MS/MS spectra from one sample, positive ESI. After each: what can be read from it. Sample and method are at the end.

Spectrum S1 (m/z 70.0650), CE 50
strong (>30%): 70.0650 [C4H8N+ (precursor)]
weak (<5%): 41.0385 [C3H5+] 43.0542 [C3H7+]
Assignment: Ion formula C4H8N+; adduct and structure open. May be an in-source fragment. It comes off at 2.4 min.

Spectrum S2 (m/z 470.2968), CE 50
strong (>30%): 70.0650 [C4H8N+] 72.0805 [C4H10N+] 86.0963 [C5H12N+]
medium (5-30%): 56.0493 [C3H6N+] 84.0445 [C4H6NO+] 102.0556 [C4H8NO2+] 127.0866 [C6H11N2O+] 131.1342 155.0814 [C7H11N2O2+] 183.1492 [C10H19N2O+] 270.8777
Assignment: C22H40N5O6+; most likely C22H39N5O6 as [M+H]+. No structure assigned. Class: Polypeptides. A better scan would help confirm this. It comes off at 2.4 min.
Possible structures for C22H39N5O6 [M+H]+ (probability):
  CC(C)C(NC(=O)C(NC(=O)C(NC(=O)C1CCCN1C(=O)CN)C(C)C)C(C)C)C(=O)O (in silico), p=0.19
  something else, p=0.81

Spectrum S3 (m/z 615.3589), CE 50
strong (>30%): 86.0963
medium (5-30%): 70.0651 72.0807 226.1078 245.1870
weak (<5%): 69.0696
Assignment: Small ions: 86.0963 C5H12N+, 72.0807 C4H10N+, 70.0651 C4H8N+. Often a marker: 86.0963 (leucine or isoleucine immonium); isomers are possible. It comes off at 2.4 min.

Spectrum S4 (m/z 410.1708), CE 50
strong (>30%): 130.0650 [C9H8N+] 158.0599 [C10H8NO+] 201.1022 [C12H13N2O+]
medium (5-30%): 70.0651 [C4H8N+] 72.0806 [C4H10N+] 110.0714 [C5H8N3+] 136.0765 [C8H10NO+]
weak (<5%): 132.0449 [C8H6NO+] 175.0870 [C10H11N2O+]
Assignment: C22H24N3O5+; most likely C22H23N3O5 as [M+H]+. No structure assigned. It comes off at 2.3 min.

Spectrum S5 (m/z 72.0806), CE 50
strong (>30%): 55.0542 [C4H7+] 72.0807 [C4H10N+ (precursor)]
medium (5-30%): 57.0572
Assignment: Ion formula C4H10N+; adduct and structure open. May be an in-source fragment. It comes off at 2.3 min.

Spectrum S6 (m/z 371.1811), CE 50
strong (>30%): 70.0650 [C4H8N+] 72.0807 [C4H10N+] 86.0964 [C5H12N+] 97.0283 [C5H5O2+] 212.0917 [C10H14NO4+]
medium (5-30%): 55.0542 [C4H7+] 98.0599 [C5H8NO+] 112.0393 [C5H6NO2+] 113.0234 [C5H5O3+] 122.0963 [C8H12N+] 124.0393 [C6H6NO2+] 127.0864 [C6H11N2O+] 150.0912 [C9H12NO+] 154.0499 [C7H8NO3+] 164.1071 [C10H14NO+] 166.0865 [C9H12NO2+] 168.1020 [C9H14NO2+] 182.1182 [C10H16NO2+]
Assignment: C17H27N2O7+; most likely C17H26N2O7 as [M+H]+. No structure assigned. It comes off at 2.3 min.

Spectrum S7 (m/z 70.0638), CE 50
strong (>30%): 70.0650 [C4H8N+ (precursor)]
weak (<5%): 41.0385 [C3H5+] 43.0542 [C3H7+] 68.0494
Assignment: Best ion formula, uncertain: C4H8N+. It comes off at 2.3 min.

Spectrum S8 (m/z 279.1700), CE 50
strong (>30%): 120.0807 [C8H10N+]
medium (5-30%): 86.0963 [C5H12N+] 103.0542 [C8H7+]
Assignment: Tentatively H-Phe-Leu-OH, CC(C)CC(NC(=O)C(N)Cc1ccccc1)C(=O)O or a related isomer (C15H22N2O3, [M+H]+). Class: Carboxylic acids and derivatives. It comes off at 2.3 min.

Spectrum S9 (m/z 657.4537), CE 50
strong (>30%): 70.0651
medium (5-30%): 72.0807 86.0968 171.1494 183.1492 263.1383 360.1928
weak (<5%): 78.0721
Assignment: Small ions: 171.1494 C9H19N2O+, 86.0968 C5H12N+, 72.0807 C4H10N+, 70.0651 C4H8N+. Often a marker: 70.0651 (proline immonium); isomers are possible. Tentative formulas, best first: C32H61N6O8+ 0.41. It comes off at 2.3 min.

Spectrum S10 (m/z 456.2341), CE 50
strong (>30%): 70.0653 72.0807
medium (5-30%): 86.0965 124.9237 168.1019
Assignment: Small ions: 168.1019 C9H14NO2+, 86.0965 C5H12N+, 72.0807 C4H10N+, 70.0653 C4H8N+. Often a marker: 86.0965 (leucine or isoleucine immonium), 70.0653 (proline immonium); isomers are possible. Tentative formulas, best first: C21H34N3O8+ 0.30. It comes off at 2.2 min.

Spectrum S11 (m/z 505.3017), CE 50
strong (>30%): 70.0650 [C4H8N+]
medium (5-30%): 86.0964 [C5H12N+] 136.0755 [C8H10NO+] 229.1546 [C11H21N2O3+]
weak (<5%): 249.1602 [C14H21N2O2+]
Assignment: Tentatively CCC(C)C(NC(=O)C1CCCN1C(=O)C(NC(=O)C(N)Cc1ccc(O)cc1)C(C)CC)C(=O)O or a related isomer (C26H40N4O6, [M+H]+). It comes off at 2.4 min.

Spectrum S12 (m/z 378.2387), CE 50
strong (>30%): 72.0807 [C4H10N+] 86.0964 [C5H12N+]
medium (5-30%): 70.0651 [C4H8N+] 71.0686 110.0713 [C5H8N3+] 120.0807 [C8H10N+] 130.0646 [C9H8N+] 154.8588 156.0774 [C6H10N3O2+] 185.1651 [C10H21N2O+] 195.1496 [C11H19N2O+] 243.0881 244.0919
Assignment: Tentatively Val-Ile-Phe, CCC(C)C(NC(=O)C(N)C(C)C)C(=O)NC(Cc1ccccc1)C(=O)O or a related isomer (C20H31N3O4, [M+H]+). It comes off at 2.4 min.

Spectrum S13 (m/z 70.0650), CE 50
strong (>30%): 70.0651 [C4H8N+ (precursor)]
weak (<5%): 41.0386 [C3H5+] 43.0542 [C3H7+] 68.0494
Assignment: Ion formula C4H8N+; adduct and structure open. It comes off at 2.3 min.

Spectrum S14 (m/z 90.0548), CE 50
strong (>30%): 44.0494 [C2H6N+]
Assignment: C3H8NO2+; most likely C3H7NO2 as [M+H]+. No structure assigned. A better scan would help confirm this. It comes off at 2.3 min.
Possible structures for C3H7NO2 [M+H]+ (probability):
  Alanine, CC(N)C(=O)O, p=0.31
  Sarcosine, CNCC(=O)O, p=0.03
  beta-Alanine, NCCC(=O)O, p=0.03
  something else, p=0.63

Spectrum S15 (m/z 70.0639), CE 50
strong (>30%): 70.0651 [C4H8N+ (precursor)]
weak (<5%): 41.0384 [C3H5+] 43.0542 [C3H7+] 68.0495
Assignment: Best ion formula, uncertain: C4H8N+. It comes off at 2.4 min.

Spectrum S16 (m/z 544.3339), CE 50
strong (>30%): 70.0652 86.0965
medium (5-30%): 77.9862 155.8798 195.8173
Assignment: Small ions: 86.0965 C5H12N+, 70.0652 C4H8N+. Often a marker: 86.0965 (leucine or isoleucine immonium), 70.0652 (proline immonium); isomers are possible. The spectrum may be mixed. It comes off at 2.4 min.

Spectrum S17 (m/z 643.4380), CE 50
strong (>30%): 70.0650 [C4H8N+]
medium (5-30%): 72.0808 [C4H10N+] 169.1331 [C9H17N2O+] 197.1286 [C10H17N2O2+]
weak (<5%): 86.0967 [C5H12N+] 231.1707 [C11H23N2O3+]
Assignment: Best ion formula, uncertain: C31H59N6O8+. It comes off at 2.4 min.

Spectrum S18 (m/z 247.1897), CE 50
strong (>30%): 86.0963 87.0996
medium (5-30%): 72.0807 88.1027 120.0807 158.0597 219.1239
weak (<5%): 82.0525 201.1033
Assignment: Small ions: 120.0807 C8H10N+, 86.0963 C5H12N+, 72.0807 C4H10N+. Often a marker: 120.0807 (phenylalanine immonium), 86.0963 (leucine or isoleucine immonium); isomers are possible. The spectrum may be mixed. It comes off at 2.4 min.

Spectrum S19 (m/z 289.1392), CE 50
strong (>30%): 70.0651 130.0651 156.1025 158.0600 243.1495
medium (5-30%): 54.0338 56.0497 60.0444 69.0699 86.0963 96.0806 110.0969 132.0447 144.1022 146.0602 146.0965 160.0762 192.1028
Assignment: Small ions: 144.1022 C7H14NO2+, 96.0806 C6H10N+, 86.0963 C5H12N+, 70.0651 C4H8N+, 69.0699 C5H9+, 60.0444 C2H6NO+, 56.0497 C3H6N+, 54.0338 C3H4N+. Often a marker: 86.0963 (leucine or isoleucine immonium), 70.0651 (proline immonium); isomers are possible. The spectrum may be mixed. It comes off at 2.3 min.

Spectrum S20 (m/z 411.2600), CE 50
strong (>30%): 70.0652 [C4H8N+]
medium (5-30%): 72.0809 [C4H10N+] 113.0722 130.9286 158.0598 [C10H8NO+] 202.1058 213.1245 392.0116
Assignment: Tentatively CC(C)C(N)C(=O)NC(C(=O)N1CCCC1C(=O)N1CCCC1C(=O)O)C(C)C or a related isomer (C20H34N4O5, [M+H]+). Class: Polypeptides. It comes off at 2.4 min.
Possible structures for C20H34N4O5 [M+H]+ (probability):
  CC(C)C(N)C(=O)NC(C(=O)N1CCCC1C(=O)N1CCCC1C(=O)O)C(C)C, p=0.62
  Pro-Val-Val-Pro, CC(C)C(NC(=O)C1CCCN1)C(=O)NC(C(=O)N1CCCC1C(=O)O)C(C)C, p=0.03
  something else, p=0.35

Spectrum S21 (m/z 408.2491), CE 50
strong (>30%): 86.0964 [C5H12N+] 136.0756 [C8H10NO+]
medium (5-30%): 91.0542 [C7H7+] 110.0714 [C5H8N3+] 112.1120 [C7H14N+] 119.0489 [C8H7O+] 120.0809 [C8H10N+] 234.1251 249.1608
weak (<5%): 199.1799 [C11H23N2O+]
Assignment: Tentatively Neurotensin 11-13, CCC(C)C(NC(=O)C(N)Cc1ccc(O)cc1)C(=O)NC(CC(C)C)C(=O)O or a related isomer (C21H33N3O5, [M+H]+). It comes off at 2.3 min.
Possible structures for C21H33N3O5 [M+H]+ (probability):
  Tyr-Leu-Leu, CC(C)CC(NC(=O)C(CC(C)C)NC(=O)C(N)Cc1ccc(O)cc1)C(=O)O, p=0.19
  Neurotensin 11-13, CCC(C)C(NC(=O)C(N)Cc1ccc(O)cc1)C(=O)NC(CC(C)C)C(=O)O, p=0.12
  Tyr-Leu-Ile, CCC(C)C(NC(=O)C(CC(C)C)NC(=O)C(N)Cc1ccc(O)cc1)C(=O)O, p=0.05
  something else, p=0.64

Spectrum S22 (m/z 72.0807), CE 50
strong (>30%): 55.0542 [C4H7+] 72.0807 [C4H10N+ (precursor)]
medium (5-30%): 57.0573
Assignment: Ion formula C4H10N+; adduct and structure open. May be an in-source fragment. It comes off at 2.4 min.

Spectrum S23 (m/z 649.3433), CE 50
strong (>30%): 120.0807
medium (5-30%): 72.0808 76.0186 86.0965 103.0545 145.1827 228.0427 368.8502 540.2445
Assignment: Small ions: 120.0807 C8H10N+, 103.0545 C8H7+, 86.0965 C5H12N+, 72.0808 C4H10N+. Often a marker: 120.0807 (phenylalanine immonium), 86.0965 (leucine or isoleucine immonium); isomers are possible. It comes off at 2.3 min.

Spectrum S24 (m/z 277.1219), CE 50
strong (>30%): 56.0494 [C3H6N+] 84.0443 [C4H6NO+] 120.0807 [C8H10N+]
medium (5-30%): 58.0652 [C3H8N+] 61.0107 [C2H5S+] 82.0652 [C5H8N+] 84.0806 [C5H10N+] 91.0546 [C7H7+] 100.0756 [C5H10NO+] 102.0551 [C4H8NO2+] 104.0528 [C4H10NS+] 107.0494 [C7H7O+] 130.0684 [C6H12NS+] 133.0323 [C5H9O2S+] 136.0759 [C8H10NO+] 150.0586 [C5H12NO2S+] 166.0871 [C9H12NO2+] 190.0540 [C7H12NO3S+]
Assignment: Best ion formula, uncertain: C11H21N2O4S+. Class: Carboxylic acids and derivatives. It comes off at 2.3 min.
Possible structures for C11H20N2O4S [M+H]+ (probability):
  CCC(=O)NC(C)C(=O)NC(CCSC)C(=O)O, p=0.11
  CCC(NC(C)=O)C(=O)NC(CCSC)C(=O)O (in silico), p=0.04
  something else, p=0.85

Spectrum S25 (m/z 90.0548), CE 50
strong (>30%): 44.0494 [C2H6N+]
weak (<5%): 72.0807
Assignment: C3H8NO2+; most likely C3H7NO2 as [M+H]+. No structure assigned. It comes off at 2.4 min.
Possible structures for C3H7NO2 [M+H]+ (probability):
  Sarcosine, CNCC(=O)O, p=0.37
  something else, p=0.63

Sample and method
Species: Escherichia coli
MS platform: Thermo Orbitrap Exploris 240
This injection: dose: 4x MIC; material: culture supernatant; strain: clinical isolate; time: 4 h
Data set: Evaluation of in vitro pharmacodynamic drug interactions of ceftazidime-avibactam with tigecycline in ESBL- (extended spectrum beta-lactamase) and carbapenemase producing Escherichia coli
